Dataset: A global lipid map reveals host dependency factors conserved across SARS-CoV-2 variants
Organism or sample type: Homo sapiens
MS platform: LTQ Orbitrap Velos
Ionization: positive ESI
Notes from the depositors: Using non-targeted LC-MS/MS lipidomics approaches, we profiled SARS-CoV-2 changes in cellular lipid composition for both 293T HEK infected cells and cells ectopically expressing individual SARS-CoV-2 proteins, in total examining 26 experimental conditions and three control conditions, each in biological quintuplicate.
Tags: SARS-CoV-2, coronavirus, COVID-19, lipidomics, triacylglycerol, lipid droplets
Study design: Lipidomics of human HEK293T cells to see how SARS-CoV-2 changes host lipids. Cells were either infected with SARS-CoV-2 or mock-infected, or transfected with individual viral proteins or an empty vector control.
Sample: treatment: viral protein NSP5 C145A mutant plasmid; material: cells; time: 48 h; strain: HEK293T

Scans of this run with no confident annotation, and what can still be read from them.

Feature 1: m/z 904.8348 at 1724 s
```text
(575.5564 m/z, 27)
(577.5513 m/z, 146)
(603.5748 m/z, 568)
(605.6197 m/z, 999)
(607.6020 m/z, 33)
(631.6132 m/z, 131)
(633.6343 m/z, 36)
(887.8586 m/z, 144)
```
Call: Ion formula probably C57H110NO6+. This scan alone may not settle the call.

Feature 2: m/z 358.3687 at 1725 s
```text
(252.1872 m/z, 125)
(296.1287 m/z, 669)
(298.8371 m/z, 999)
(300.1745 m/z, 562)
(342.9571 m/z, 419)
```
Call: Ion formula probably C22H48NO2+.

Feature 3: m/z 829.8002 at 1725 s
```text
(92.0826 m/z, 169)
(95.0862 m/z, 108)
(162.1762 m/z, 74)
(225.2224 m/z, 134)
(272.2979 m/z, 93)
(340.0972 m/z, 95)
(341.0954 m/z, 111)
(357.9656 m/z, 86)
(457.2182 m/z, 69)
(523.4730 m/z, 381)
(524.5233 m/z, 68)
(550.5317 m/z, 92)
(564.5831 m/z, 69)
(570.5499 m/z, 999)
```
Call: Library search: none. No formula scored well. Low-mass fragments fit 95.0862 C7H11+.

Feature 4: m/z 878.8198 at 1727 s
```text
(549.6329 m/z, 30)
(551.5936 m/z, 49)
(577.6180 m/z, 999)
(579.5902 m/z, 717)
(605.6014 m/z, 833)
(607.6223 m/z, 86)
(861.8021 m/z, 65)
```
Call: Ion formula probably C55H108NO6+.

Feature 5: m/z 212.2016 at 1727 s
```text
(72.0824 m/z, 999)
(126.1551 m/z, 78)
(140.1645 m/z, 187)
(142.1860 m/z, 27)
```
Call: Ion formula probably C13H26NO+. Much of the strong signal is not assigned to this ion.

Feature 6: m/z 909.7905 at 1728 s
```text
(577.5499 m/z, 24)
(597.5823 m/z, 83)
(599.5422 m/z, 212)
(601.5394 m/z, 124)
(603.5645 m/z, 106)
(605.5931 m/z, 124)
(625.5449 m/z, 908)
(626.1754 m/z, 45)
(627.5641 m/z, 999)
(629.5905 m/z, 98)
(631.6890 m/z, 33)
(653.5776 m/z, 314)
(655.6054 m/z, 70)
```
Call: Composition C57H106NaO6+; not identified further. This scan alone may not settle the call.

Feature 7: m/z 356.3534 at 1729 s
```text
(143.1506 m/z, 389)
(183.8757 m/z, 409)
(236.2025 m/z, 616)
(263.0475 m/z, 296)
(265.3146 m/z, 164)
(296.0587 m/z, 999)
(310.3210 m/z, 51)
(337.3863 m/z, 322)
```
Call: Composition C22H46NO2+; not identified further. Much of the strong signal is not assigned to this ion.

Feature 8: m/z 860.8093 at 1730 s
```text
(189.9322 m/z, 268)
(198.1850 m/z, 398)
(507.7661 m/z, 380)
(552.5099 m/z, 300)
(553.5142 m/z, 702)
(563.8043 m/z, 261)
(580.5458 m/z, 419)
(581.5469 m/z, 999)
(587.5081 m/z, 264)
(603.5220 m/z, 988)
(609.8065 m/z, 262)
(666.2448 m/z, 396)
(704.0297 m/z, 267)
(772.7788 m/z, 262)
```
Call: Ion formula probably C55H106NO5+. This scan alone may not settle the call.
